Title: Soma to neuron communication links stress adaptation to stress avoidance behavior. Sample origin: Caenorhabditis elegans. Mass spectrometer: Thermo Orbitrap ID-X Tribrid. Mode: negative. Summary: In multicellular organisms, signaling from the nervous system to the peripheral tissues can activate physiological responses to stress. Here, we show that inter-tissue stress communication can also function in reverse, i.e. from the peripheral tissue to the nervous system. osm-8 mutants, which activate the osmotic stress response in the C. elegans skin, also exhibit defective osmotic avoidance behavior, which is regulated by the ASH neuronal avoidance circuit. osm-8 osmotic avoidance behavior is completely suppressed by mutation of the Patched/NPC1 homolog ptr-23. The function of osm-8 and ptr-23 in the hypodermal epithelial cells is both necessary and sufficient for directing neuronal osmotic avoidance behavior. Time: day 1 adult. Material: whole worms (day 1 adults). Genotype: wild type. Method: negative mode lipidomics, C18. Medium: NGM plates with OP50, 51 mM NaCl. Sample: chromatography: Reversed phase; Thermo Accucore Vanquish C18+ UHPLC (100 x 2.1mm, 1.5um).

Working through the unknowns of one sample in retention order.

dict(spectrum_id=1, precursor_charge="1-", precursor_mz=445.2436, collision_energy=30, rt_s=826, peakList={59.014: (1000, "C2H3O2-"), 79.000: 195, 82.920: 194, 132.889: 197, 201.799: 214})
Annotation: Tentative composition C22H37O9-. This scan alone may not settle the call. Estimated probability 0.87. The spectrum may be mixed.

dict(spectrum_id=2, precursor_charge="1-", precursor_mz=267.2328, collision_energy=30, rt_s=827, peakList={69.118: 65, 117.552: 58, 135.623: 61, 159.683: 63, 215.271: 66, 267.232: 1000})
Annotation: The ion is C17H31O2-. Possibly formed in the source.

dict(spectrum_id=3, precursor_charge="1-", precursor_mz=830.5310, collision_energy=30, rt_s=827, peakList={203.179: 31, 257.227: (187, "C19H29-"), 267.232: 138, 269.249: (49, "C17H33O2-"), 277.218: (43, "C18H29O2-"), 281.249: (97, "C18H33O2-"), 290.294: 39, 301.217: (1000, "C20H29O2-"), 302.222: 95, 446.306: (107, "C30H40NO2-"), 464.315: 228, 748.527: 278, 749.532: 43})
Annotation: Tentative composition C45H78NNaO9P-.
